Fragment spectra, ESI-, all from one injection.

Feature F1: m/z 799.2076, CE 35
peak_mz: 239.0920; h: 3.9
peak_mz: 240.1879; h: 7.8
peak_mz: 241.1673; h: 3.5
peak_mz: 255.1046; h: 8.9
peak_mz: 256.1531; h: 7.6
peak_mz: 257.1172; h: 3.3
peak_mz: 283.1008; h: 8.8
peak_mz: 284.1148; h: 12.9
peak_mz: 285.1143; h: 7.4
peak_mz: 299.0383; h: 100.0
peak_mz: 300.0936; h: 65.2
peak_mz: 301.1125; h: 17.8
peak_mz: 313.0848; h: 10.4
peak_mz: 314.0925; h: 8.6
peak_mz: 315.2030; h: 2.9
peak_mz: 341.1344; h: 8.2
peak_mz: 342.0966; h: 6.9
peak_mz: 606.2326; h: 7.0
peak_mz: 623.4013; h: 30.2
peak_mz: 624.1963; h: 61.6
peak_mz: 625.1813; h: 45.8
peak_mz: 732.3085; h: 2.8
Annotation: Best ion formula, uncertain: C38H39O19-. This scan alone may not settle the call. Observed at 39.1 min.

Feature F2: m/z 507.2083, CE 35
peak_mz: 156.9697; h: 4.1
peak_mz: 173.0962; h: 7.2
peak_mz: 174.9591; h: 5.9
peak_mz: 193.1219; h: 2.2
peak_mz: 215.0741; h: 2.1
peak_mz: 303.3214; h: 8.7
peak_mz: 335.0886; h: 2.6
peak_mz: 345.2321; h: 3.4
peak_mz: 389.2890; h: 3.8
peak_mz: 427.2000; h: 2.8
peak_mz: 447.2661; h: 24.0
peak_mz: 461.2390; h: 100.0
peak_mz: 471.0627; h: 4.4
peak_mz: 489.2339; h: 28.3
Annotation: Best ion formula, uncertain: C22H35O13-. This scan alone may not settle the call. Some main peaks are unassigned, so the spectrum may be mixed. Observed at 39.1 min.

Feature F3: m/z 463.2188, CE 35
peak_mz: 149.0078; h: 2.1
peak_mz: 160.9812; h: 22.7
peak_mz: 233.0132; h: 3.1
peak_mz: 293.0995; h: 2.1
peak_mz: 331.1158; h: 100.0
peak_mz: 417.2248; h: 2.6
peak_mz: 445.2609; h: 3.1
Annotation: Best ion formula, uncertain: C21H35O11-. This ion alone may not settle the call. Observed at 39.1 min.

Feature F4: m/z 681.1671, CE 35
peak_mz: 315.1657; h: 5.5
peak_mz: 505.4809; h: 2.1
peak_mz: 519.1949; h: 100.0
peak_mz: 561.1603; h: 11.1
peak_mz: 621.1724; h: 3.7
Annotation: Best ion formula, uncertain: C30H33O18-. This scan alone may not settle the call. Some main peaks are unassigned, so the spectrum may be mixed. Observed at 39.2 min.

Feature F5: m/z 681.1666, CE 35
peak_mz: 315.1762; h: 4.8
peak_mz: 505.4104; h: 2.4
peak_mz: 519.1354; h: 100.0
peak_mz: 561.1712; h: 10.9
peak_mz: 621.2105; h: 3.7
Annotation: Best ion formula, uncertain: C30H33O18-. (p = 0.81). Observed at 39.2 min.
Peaks:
- 315.1762: C23H23O-
- 519.1354: C21H27O15-

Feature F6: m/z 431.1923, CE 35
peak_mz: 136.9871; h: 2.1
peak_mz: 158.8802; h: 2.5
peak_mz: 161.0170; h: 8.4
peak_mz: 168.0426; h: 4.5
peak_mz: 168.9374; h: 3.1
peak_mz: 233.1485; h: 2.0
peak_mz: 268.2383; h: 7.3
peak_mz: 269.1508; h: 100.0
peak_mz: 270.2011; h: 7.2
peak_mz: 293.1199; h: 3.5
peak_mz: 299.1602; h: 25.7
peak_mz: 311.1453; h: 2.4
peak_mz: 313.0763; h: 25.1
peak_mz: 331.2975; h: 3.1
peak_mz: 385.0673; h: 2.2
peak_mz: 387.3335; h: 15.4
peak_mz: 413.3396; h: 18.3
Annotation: Best ion formula, uncertain: C20H31O10-. This scan alone may not settle the call. Some main peaks are unassigned, so the spectrum may be mixed. Observed at 39.2 min.

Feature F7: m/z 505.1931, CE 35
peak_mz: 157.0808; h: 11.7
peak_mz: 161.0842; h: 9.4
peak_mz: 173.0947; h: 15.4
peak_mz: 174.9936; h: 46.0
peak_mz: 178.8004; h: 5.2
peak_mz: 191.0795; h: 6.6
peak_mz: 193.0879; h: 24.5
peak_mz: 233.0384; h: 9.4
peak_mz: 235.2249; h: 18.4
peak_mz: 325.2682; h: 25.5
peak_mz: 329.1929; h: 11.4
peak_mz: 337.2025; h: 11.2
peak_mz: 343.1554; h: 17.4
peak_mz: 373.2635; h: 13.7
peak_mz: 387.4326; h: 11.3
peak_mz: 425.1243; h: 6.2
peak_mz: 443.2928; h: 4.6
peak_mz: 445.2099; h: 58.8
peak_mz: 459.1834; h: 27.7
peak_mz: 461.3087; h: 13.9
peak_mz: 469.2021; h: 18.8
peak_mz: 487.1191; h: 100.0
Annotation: Best ion formula, uncertain: C22H33O13-. This scan alone may not settle the call. Some main peaks are unassigned, so the spectrum may be mixed. Observed at 39.2 min.

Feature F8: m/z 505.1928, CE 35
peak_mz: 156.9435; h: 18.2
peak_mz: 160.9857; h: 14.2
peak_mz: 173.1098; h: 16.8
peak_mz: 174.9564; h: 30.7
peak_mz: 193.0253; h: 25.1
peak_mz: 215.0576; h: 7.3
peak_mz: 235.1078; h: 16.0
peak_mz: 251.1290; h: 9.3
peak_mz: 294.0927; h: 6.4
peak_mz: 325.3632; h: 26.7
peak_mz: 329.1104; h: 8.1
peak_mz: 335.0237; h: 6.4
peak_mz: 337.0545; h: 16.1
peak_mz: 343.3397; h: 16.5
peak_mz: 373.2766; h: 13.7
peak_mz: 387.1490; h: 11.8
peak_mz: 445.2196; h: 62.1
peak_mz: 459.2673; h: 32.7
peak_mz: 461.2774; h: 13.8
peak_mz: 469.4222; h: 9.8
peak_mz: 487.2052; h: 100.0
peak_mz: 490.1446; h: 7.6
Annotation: Best ion formula, uncertain: C22H33O13-. This scan alone may not settle the call. Some main peaks are unassigned, so the spectrum may be mixed. Observed at 39.3 min.

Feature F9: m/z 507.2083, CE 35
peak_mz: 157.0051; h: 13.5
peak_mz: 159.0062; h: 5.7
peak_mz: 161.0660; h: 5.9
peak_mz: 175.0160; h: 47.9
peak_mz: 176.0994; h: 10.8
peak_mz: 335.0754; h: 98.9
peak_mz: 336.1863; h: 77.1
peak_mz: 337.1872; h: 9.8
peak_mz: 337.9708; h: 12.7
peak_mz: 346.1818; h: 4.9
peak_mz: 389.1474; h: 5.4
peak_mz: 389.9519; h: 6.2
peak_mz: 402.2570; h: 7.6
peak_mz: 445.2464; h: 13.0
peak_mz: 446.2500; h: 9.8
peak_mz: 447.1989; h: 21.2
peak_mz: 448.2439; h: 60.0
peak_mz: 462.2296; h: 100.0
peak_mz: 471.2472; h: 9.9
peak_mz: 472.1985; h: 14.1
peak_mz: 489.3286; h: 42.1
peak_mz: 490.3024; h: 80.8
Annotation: Best ion formula, uncertain: C22H35O13-. This scan alone may not settle the call. Some main peaks are unassigned, so the spectrum may be mixed. Observed at 39.3 min.

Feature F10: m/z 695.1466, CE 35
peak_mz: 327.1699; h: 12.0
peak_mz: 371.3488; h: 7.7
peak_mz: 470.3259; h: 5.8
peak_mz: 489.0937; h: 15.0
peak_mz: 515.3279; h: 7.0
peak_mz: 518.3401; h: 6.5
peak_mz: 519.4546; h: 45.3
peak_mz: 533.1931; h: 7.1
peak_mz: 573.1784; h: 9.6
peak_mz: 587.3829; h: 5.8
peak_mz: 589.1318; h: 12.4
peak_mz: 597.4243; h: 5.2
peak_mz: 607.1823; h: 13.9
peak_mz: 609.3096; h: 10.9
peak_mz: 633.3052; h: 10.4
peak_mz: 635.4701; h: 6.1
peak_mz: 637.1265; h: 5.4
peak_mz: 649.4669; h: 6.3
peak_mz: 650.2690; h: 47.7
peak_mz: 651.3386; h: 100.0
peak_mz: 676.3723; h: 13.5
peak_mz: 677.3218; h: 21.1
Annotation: Best ion formula, uncertain: C30H31O19-. This scan alone may not settle the call. Some main peaks are unassigned, so the spectrum may be mixed. Observed at 39.4 min.

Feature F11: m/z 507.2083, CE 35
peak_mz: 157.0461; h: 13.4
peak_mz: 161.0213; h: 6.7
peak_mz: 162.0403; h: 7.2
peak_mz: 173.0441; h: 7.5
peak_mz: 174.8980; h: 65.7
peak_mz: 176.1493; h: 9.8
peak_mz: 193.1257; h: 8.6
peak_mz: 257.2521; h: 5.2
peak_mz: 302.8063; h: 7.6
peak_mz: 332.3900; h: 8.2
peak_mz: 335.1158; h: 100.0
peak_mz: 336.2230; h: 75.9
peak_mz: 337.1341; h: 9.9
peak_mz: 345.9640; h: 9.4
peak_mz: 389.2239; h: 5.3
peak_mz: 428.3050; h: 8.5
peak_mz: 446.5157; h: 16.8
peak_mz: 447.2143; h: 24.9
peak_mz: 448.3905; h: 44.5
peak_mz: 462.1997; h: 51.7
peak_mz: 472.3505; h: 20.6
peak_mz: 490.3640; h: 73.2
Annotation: Best ion formula, uncertain: C22H35O13-. This scan alone may not settle the call. Some main peaks are unassigned, so the spectrum may be mixed. Observed at 39.4 min.

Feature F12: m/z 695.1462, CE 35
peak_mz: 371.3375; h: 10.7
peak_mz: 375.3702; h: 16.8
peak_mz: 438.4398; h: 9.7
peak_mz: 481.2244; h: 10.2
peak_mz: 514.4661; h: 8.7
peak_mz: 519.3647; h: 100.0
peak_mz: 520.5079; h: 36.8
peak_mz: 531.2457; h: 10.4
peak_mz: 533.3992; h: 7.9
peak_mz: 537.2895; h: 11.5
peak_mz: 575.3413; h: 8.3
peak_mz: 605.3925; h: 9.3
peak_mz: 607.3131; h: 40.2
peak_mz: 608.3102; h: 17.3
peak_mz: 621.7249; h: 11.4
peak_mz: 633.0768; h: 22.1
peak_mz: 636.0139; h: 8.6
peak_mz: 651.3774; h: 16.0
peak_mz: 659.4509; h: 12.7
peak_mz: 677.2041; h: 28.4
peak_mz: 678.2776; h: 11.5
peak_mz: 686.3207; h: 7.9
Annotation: Best ion formula, uncertain: C30H31O19-. Some main peaks are unassigned, so the spectrum may be mixed. Observed at 39.4 min.

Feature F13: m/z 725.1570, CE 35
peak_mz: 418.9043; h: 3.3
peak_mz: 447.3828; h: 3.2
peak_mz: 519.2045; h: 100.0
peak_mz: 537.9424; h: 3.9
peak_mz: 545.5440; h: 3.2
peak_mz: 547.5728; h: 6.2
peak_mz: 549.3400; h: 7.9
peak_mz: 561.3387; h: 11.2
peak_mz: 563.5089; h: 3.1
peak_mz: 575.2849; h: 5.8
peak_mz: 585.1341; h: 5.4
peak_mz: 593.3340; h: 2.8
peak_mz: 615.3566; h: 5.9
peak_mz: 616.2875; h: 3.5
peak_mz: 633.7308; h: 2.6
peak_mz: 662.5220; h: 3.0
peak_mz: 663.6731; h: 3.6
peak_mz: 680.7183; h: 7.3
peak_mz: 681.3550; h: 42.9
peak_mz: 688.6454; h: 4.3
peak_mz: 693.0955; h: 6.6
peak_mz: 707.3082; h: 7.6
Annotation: Best ion formula, uncertain: C31H33O20-. (p = 0.53). Observed at 39.4 min.

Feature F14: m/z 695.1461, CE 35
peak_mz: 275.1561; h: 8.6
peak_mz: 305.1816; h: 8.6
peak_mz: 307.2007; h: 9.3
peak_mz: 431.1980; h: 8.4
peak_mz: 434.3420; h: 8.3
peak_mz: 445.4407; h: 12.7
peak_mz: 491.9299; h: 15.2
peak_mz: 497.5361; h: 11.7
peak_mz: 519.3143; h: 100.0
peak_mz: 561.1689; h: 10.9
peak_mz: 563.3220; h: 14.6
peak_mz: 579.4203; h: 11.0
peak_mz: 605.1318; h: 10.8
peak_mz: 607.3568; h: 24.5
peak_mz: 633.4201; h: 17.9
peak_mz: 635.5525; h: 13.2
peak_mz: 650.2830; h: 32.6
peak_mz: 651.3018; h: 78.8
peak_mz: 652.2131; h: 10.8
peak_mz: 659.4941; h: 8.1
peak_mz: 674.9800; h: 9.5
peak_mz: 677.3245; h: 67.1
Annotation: Best ion formula, uncertain: C30H31O19-. This scan alone may not settle the call. Some main peaks are unassigned, so the spectrum may be mixed. Observed at 39.4 min.

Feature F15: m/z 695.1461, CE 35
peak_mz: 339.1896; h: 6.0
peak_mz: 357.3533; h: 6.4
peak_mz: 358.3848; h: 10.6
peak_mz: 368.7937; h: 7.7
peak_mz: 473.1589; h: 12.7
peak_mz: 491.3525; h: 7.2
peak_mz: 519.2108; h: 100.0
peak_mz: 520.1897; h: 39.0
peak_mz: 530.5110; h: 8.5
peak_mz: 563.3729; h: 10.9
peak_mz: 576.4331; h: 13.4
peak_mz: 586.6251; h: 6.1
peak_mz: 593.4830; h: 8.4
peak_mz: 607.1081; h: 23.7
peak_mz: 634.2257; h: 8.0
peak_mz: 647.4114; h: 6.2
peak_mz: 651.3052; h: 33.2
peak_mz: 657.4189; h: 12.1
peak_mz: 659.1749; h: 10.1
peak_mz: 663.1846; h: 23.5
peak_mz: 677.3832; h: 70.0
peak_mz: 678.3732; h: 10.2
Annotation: Best ion formula, uncertain: C30H31O19-. Some main peaks are unassigned, so the spectrum may be mixed. Observed at 39.4 min.

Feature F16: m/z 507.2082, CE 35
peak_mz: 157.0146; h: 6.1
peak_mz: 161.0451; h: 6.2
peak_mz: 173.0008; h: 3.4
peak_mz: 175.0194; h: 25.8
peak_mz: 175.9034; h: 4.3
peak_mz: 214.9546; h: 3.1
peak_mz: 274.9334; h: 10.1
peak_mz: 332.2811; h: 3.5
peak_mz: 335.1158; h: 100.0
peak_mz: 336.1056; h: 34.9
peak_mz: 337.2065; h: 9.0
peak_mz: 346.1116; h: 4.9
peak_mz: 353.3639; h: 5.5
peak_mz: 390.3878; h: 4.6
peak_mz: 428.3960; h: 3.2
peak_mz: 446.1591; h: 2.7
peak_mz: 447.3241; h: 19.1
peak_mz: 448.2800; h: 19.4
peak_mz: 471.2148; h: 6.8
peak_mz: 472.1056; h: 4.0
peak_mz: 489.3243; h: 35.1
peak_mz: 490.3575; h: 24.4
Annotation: Best ion formula, uncertain: C22H35O13-. Some main peaks are unassigned, so the spectrum may be mixed. Observed at 39.4 min.

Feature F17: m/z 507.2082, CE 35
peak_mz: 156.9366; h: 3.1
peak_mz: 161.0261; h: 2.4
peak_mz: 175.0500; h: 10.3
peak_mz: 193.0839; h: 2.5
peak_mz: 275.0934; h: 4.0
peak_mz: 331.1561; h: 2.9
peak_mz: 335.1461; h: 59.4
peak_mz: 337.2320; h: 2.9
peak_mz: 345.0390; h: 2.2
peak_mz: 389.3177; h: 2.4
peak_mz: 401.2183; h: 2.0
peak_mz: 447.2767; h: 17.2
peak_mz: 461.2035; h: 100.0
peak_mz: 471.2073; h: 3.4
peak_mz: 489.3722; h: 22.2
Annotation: Best ion formula, uncertain: C22H35O13-. This scan alone may not settle the call. Some main peaks are unassigned, so the spectrum may be mixed. Observed at 39.5 min.

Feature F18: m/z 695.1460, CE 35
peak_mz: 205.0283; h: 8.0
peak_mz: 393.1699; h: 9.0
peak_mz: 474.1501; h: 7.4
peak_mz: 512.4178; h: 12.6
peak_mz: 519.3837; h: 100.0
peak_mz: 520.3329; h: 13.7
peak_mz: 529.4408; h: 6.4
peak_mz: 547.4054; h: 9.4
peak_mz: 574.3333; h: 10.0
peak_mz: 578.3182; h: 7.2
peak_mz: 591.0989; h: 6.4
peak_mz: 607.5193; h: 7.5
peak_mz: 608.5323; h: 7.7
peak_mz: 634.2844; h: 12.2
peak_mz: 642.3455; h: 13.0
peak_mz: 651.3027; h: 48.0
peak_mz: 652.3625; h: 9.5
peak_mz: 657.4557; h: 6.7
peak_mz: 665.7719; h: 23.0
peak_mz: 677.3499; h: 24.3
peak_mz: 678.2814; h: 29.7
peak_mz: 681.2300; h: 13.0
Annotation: Best ion formula, uncertain: C30H31O19-. This scan alone may not settle the call. Some main peaks are unassigned, so the spectrum may be mixed. Observed at 39.5 min.

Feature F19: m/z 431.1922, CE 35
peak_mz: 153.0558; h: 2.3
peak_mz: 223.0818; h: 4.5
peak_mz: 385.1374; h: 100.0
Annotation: Best ion formula, uncertain: C20H31O10-. This scan alone may not settle the call. Some main peaks are unassigned, so the spectrum may be mixed. Observed at 39.5 min.

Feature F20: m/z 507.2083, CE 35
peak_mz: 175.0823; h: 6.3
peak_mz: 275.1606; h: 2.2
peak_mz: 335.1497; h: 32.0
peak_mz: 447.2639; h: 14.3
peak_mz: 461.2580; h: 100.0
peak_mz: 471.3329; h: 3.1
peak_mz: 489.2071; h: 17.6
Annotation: Best ion formula, uncertain: C22H35O13-. This scan alone may not settle the call. Some main peaks are unassigned, so the spectrum may be mixed. Observed at 39.5 min.

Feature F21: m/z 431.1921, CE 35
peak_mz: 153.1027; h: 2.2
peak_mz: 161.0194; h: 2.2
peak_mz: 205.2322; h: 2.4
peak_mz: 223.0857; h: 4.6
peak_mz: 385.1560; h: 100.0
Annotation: Best ion formula, uncertain: C20H31O10-. This scan alone may not settle the call. Some main peaks are unassigned, so the spectrum may be mixed. Observed at 39.6 min.

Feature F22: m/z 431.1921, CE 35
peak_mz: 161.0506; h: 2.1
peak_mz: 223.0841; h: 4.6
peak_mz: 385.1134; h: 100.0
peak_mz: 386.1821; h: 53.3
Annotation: Best ion formula, uncertain: C20H31O10-. This scan alone may not settle the call. Some main peaks are unassigned, so the spectrum may be mixed. Observed at 39.6 min.

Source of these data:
Listed for the study as a whole: Petroselinum crispum, blank sample
Mass spectrometer: LTQ-FT (Thermo Fisher Scientific)
Sample metadata: cultivar: Paramount; treatment: greenhouse grown, 15N labeled; organism: Petroselinum crispum
Project: LC-MS analysis of parsley
